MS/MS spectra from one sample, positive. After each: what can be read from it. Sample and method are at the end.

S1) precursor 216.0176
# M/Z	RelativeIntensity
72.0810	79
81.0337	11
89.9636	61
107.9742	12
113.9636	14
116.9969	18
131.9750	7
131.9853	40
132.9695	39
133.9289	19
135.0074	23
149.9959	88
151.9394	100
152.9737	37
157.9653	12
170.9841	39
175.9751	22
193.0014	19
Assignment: Likely inorganic or metal-containing ion. Retention time: 6.2 min.

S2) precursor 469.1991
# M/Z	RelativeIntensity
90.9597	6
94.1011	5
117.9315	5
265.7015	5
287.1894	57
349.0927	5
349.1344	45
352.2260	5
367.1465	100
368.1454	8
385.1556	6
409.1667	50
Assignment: Ion formula probably C25H30ClN4O3+. Retention time: 6.1 min.
Peak formulas, by exact mass: 349.1344 C23H22ClO+; 352.2260 C23H30NO2+; 367.1465 C23H24ClO2+; 385.1556 C23H26ClO3+ loss of C2H4N4; 409.1667 C24H26ClN2O2+ loss of CH4N2O

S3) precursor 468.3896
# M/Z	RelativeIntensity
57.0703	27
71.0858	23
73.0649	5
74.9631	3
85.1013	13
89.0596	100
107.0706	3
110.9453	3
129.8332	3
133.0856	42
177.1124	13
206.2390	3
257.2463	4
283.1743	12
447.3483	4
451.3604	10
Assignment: [M+NH4]+ of C24H50O7; a weak lead is Hexaethylene glycol monododecyl ether, CCCCCCCCCCCCOCCOCCOCCOCCOCCOCCO or something close to it. Class: Organooxygen compounds. Retention time: 6.4 min.
Peak formulas, by exact mass: 57.0703 C4H9+; 71.0858 C5H11+; 73.0649 C4H9O+; 85.1013 C6H13+; 283.1743 C12H27O7+; 451.3604 C24H51O7+ loss of NH3
Candidates for C24H50O7 [M+NH4]+, with the chance of each: Hexaethylene glycol monododecyl ether, CCCCCCCCCCCCOCCOCCOCCOCCOCCOCCO (0.56); other (0.44)

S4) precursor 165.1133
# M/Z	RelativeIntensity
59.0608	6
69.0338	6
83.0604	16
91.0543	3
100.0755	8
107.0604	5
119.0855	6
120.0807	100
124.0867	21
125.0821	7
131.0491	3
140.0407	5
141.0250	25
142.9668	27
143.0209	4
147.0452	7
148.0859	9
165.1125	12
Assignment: C8H13N4+; most likely C8H12N4 as [M+H]+. No structure assigned. Retention time: 5.9 min.

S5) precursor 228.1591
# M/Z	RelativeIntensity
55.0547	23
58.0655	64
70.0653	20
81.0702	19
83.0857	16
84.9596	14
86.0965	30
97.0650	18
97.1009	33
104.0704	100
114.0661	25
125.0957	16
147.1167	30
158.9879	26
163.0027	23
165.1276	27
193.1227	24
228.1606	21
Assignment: C12H22NO3+; most likely C12H21NO3 as [M+H]+. No structure assigned. Class: Carboxylic acids and derivatives. Retention time: 4.2 min.
Peak formulas, by exact mass: 55.0547 C4H7+; 58.0655 C3H8N+; 70.0653 C4H8N+; 81.0702 C6H9+; 83.0857 C6H11+; 86.0965 C5H12N+; 97.0650 C6H9O+; 97.1009 C7H13+; 104.0704 C4H10NO2+; 125.0957 C8H13O+; 147.1167 C11H15+ loss of CH7NO3; 165.1276 C11H17O+ loss of CH5NO2; 193.1227 C12H17O2+ loss of H2O + NH3; 228.1606 C12H22NO3+ precursor

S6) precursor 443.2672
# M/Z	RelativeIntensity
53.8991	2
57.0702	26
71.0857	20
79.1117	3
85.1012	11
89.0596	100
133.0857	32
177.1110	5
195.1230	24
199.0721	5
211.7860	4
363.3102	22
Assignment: [M+H]+ of C20H42O8S; a weak lead is CCCCCCCCCCCCOCCOCCOCCOCCOS(=O)(=O)O or something close to it. Class: Organic sulfuric acids and derivatives. Retention time: 6.4 min.
Peak formulas, by exact mass: 57.0702 C4H9+; 71.0857 C5H11+; 85.1012 C6H13+; 89.0596 C4H9O2+; 133.0857 C6H13O3+; 177.1110 C8H17O4+; 195.1230 C8H19O5+; 363.3102 C20H43O5+ loss of SO3
Candidates for C20H42O8S [M+H]+, with the chance of each: CCCCCCCCCCCCOCCOCCOCCOCCOS(=O)(=O)O (0.51); other (0.49)

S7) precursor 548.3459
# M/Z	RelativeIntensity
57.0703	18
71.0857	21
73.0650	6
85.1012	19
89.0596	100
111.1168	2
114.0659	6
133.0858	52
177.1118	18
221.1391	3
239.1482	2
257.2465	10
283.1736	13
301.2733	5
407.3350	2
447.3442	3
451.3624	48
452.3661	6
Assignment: [M+NH4]+ of C24H50O10S; a weak lead is CCCCCCCCCCCCOCCOCCOCCOCCOCCOCCOS(=O)(=O)O or something close to it. Class: Organic sulfuric acids and derivatives. Retention time: 6.5 min.
Peak formulas, by exact mass: 57.0703 C4H9+; 71.0857 C5H11+; 73.0650 C4H9O+; 85.1012 C6H13+; 89.0596 C4H9O2+; 133.0858 C6H13O3+; 177.1118 C8H17O4+; 257.2465 C16H33O2+; 301.2733 C18H37O3+; 451.3624 C24H51O7+ loss of H3NO3S
Candidates for C24H50O10S [M+NH4]+, with the chance of each: CCCCCCCCCCCCOCCOCCOCCOCCOCCOCCOS(=O)(=O)O (0.58); other (0.42)

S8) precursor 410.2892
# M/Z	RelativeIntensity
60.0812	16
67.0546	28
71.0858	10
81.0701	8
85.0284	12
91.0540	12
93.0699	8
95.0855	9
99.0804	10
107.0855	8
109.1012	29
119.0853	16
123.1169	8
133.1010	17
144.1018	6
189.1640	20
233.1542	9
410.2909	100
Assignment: C23H40NO5+; most likely C23H39NO5 as [M+H]+. No structure assigned. Retention time: 5.0 min.
Peak formulas, by exact mass: 60.0812 C3H10N+; 67.0546 C5H7+; 71.0858 C5H11+; 81.0701 C6H9+; 85.0284 C4H5O2+; 91.0540 C7H7+; 93.0699 C7H9+; 95.0855 C7H11+; 99.0804 C6H11O+; 107.0855 C8H11+; 109.1012 C8H13+; 119.0853 C9H11+; 123.1169 C9H15+; 133.1010 C10H13+; 144.1018 C7H14NO2+; 189.1640 C14H21+; 233.1542 C15H21O2+; 410.2909 C23H40NO5+ precursor

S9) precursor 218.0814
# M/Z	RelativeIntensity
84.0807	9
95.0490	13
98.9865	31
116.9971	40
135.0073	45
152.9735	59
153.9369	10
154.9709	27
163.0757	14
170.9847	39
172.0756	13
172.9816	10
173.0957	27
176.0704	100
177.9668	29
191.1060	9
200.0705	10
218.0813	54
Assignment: The ion is C12H12NO3+. A better scan would help confirm this. Retention time: 5.2 min.

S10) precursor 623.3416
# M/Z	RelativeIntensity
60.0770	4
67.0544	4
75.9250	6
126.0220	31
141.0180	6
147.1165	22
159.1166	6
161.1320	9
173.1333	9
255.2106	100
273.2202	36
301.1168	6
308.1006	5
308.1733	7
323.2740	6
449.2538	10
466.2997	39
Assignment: C33H51O11+; most likely C33H50O11 as [M+H]+. No structure assigned. Retention time: 5.4 min.
Peak formulas, by exact mass: 67.0544 C5H7+; 141.0180 C6H5O4+; 147.1165 C11H15+; 159.1166 C12H15+; 161.1320 C12H17+; 255.2106 C19H27+; 273.2202 C19H29O+; 323.2740 C24H35+; 449.2538 C25H37O7+

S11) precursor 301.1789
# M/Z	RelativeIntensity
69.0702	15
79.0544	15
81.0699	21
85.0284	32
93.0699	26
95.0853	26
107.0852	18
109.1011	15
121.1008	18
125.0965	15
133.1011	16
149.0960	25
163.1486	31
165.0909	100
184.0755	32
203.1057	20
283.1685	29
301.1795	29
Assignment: Mass differences fit H2O to 283.1685. By mass alone: 163.1486 C12H19+, 149.0960 C10H13O+, 133.1011 C10H13+, 125.0965 C8H13O+, 121.1008 C9H13+, 109.1011 C8H13+, 107.0852 C8H11+, 95.0853 C7H11+, 93.0699 C7H9+, 85.0284 C4H5O2+, 81.0699 C6H9+, 79.0544 C6H7+, 69.0702 C5H9+. No confident formula. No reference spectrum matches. Retention time: 4.9 min.

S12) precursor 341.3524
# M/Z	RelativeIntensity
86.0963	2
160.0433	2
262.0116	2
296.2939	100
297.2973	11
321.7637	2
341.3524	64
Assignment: Likely N-[3-(dimethylamino)propyl]hexadecanamide, CCCCCCCCCCCCCCCC(=O)NCCCN(C)C or a close isomer (C21H44N2O, [M+H]+). Class: Fatty Acyls. Retention time: 6.2 min.
Peak formulas, by exact mass: 296.2939 C19H38NO+ loss of C2H7N; 341.3524 C21H45N2O+ precursor
Candidates for C21H44N2O [M+H]+, with the chance of each: N-[3-(dimethylamino)propyl]hexadecanamide, CCCCCCCCCCCCCCCC(=O)NCCCN(C)C (0.71); other (0.29)

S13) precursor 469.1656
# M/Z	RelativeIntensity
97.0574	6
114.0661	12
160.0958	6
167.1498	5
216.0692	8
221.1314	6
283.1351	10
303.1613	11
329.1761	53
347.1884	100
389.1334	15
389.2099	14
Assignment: Mass differences fit SO3 to 389.2099. By mass alone: 114.0661 C4H8N3O+. No confident formula. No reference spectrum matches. Retention time: 6.3 min.

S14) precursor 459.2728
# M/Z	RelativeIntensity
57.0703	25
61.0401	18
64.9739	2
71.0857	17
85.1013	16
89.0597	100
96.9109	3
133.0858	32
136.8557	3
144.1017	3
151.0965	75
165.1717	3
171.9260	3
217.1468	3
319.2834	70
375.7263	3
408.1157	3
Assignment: By mass alone: 151.0965 C6H15O4+, 133.0858 C6H13O3+, 89.0597 C4H9O2+, 85.1013 C6H13+, 71.0857 C5H11+, 57.0703 C4H9+. Possible markers: 133.0858 (polyethylene glycol unit), 89.0597 (polyethylene glycol unit). No confident formula. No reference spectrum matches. Retention time: 6.3 min.

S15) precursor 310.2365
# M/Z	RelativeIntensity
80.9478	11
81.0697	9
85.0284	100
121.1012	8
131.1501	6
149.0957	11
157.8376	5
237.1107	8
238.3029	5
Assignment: Ion formula probably C18H32NO3+. Retention time: 5.4 min.
Peak formulas, by exact mass: 81.0697 C6H9+; 85.0284 C4H5O2+; 121.1012 C9H13+; 149.0957 C10H13O+

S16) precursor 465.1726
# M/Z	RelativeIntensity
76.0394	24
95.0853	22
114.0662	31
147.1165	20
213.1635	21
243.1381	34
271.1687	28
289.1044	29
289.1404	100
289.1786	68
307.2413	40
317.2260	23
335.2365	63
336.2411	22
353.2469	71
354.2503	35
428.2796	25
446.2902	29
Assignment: C21H30NaO10+; most likely C21H30O10 as [M+Na]+. No structure assigned. Retention time: 4.2 min.
Peak formulas, by exact mass: 95.0853 C7H11+; 147.1165 C11H15+; 213.1635 C16H21+; 243.1381 C16H19O2+; 271.1687 C18H23O2+; 289.1044 C14H18NaO5+; 289.1404 C15H22NaO4+; 289.1786 C18H25O3+

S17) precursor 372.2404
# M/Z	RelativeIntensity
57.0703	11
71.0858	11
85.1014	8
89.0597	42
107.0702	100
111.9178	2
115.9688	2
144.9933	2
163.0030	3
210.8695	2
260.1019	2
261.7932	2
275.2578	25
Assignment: [M+NH4]+ of C16H34O6S; a weak lead is 2-(2-dodecoxyethoxy)ethyl hydrogen sulfate, CCCCCCCCCCCCOCCOCCOS(=O)(=O)O or something close to it. Class: Organic sulfuric acids and derivatives. Retention time: 6.2 min.
Peak formulas, by exact mass: 57.0703 C4H9+; 71.0858 C5H11+; 85.1014 C6H13+; 89.0597 C4H9O2+; 107.0702 C4H11O3+; 275.2578 C16H35O3+ loss of H3NO3S
Candidates for C16H34O6S [M+NH4]+, with the chance of each: 2-(2-dodecoxyethoxy)ethyl hydrogen sulfate, CCCCCCCCCCCCOCCOCCOS(=O)(=O)O (0.64); other (0.36)

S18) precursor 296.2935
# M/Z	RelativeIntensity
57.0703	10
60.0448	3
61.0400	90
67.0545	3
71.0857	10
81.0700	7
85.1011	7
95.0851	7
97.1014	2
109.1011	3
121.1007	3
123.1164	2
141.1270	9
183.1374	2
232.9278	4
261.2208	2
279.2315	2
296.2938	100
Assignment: By mass alone: 95.0851 C7H11+, 85.1011 C6H13+, 81.0700 C6H9+, 71.0857 C5H11+, 57.0703 C4H9+. No confident formula. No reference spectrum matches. Retention time: 6.2 min.

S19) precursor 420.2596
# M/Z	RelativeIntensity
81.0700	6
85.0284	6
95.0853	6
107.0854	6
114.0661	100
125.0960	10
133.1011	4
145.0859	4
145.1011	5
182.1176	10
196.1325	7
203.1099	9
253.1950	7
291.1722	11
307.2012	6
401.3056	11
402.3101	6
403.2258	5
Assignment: By mass alone: 125.0960 C8H13O+, 114.0661 C4H8N3O+, 107.0854 C8H11+, 95.0853 C7H11+, 85.0284 C4H5O2+, 81.0700 C6H9+. No confident formula. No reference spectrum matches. Retention time: 4.1 min.

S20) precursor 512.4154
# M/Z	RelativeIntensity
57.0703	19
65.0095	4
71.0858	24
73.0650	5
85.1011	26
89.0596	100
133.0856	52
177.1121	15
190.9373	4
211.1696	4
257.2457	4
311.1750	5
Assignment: [M+NH4]+ of C26H54O8; a weak lead is Dodecylheptaglycol, CCCCCCCCCCCCOCCOCCOCCOCCOCCOCCOCCO or something close to it. Class: Organooxygen compounds. Retention time: 6.5 min.
Peak formulas, by exact mass: 57.0703 C4H9+; 71.0858 C5H11+; 73.0650 C4H9O+; 85.1011 C6H13+; 89.0596 C4H9O2+; 133.0856 C6H13O3+; 177.1121 C8H17O4+
Candidates for C26H54O8 [M+NH4]+, with the chance of each: Dodecylheptaglycol, CCCCCCCCCCCCOCCOCCOCCOCCOCCOCCOCCO (0.52); other (0.48)

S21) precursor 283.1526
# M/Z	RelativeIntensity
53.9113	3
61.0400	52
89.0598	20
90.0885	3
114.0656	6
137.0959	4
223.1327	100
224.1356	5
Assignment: Mass differences fit C2H4O2 to 223.1327. By mass alone: 114.0656 C4H8N3O+, 89.0598 C4H9O2+. Possible markers: 89.0598 (polyethylene glycol unit). No confident formula. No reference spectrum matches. Retention time: 5.9 min.

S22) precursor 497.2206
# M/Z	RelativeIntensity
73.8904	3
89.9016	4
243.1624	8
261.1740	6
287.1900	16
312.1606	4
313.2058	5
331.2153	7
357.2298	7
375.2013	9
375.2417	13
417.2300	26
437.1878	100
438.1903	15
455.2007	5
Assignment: Tentative formulas, best first: C26H33N4O4S+, score 0.14. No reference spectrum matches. Retention time: 6.3 min.

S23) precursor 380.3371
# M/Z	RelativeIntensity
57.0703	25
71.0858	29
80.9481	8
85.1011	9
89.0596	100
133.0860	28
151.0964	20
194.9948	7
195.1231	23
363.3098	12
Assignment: Likely 3,6,9,12-Tetraoxatetracosan-1-ol, CCCCCCCCCCCCOCCOCCOCCOCCO or a close isomer (C20H42O5, [M+NH4]+). Class: Organooxygen compounds. Retention time: 6.4 min.
Peak formulas, by exact mass: 57.0703 C4H9+; 71.0858 C5H11+; 85.1011 C6H13+; 151.0964 C6H15O4+; 195.1231 C8H19O5+; 363.3098 C20H43O5+ loss of NH3
Candidates for C20H42O5 [M+NH4]+, with the chance of each: 3,6,9,12-Tetraoxatetracosan-1-ol, CCCCCCCCCCCCOCCOCCOCCOCCO (0.75); 2-[2-[2-[2-(9-methylundecoxy)ethoxy]ethoxy]ethoxy]ethanol, CCC(C)CCCCCCCCOCCOCCOCCOCCO (0.03); 2-[2-[2-[2-(10-methylundecoxy)ethoxy]ethoxy]ethoxy]ethanol, CC(C)CCCCCCCCCOCCOCCOCCOCCO (0.03); other (0.19)

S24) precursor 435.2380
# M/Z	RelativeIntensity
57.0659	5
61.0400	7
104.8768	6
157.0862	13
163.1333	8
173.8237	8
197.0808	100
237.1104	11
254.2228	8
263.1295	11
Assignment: By mass alone: 163.1333 C8H19O3+, 157.0862 C8H13O3+. No confident formula. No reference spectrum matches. Retention time: 5.7 min.

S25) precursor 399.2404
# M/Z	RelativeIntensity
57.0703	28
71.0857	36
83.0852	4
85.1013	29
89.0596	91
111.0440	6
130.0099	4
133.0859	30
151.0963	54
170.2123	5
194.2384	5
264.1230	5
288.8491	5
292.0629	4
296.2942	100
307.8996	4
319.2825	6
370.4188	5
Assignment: C18H39O7S+; most likely C18H38O7S as [M+H]+. No structure assigned. Class: Organic sulfuric acids and derivatives. Retention time: 6.3 min.
Peak formulas, by exact mass: 57.0703 C4H9+; 71.0857 C5H11+; 83.0852 C6H11+; 85.1013 C6H13+; 89.0596 C4H9O2+; 111.0440 C6H7O2+; 133.0859 C6H13O3+; 151.0963 C6H15O4+; 319.2825 C18H39O4+ loss of SO3
Candidates for C18H38O7S [M+H]+, with the chance of each: 2-[2-(2-dodecoxyethoxy)ethoxy]ethyl hydrogen sulfate, CCCCCCCCCCCCOCCOCCOCCOS(=O)(=O)O (0.48); other (0.52)

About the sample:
Organism: Homo sapiens
Acquired on: Q Exactive
Method: C18 RP-UHPLC, positive mode, Q Exactive
Material: urine
Clinical group: no diabetes, overweight
Project: IIN - Seed Urine Data
Accession: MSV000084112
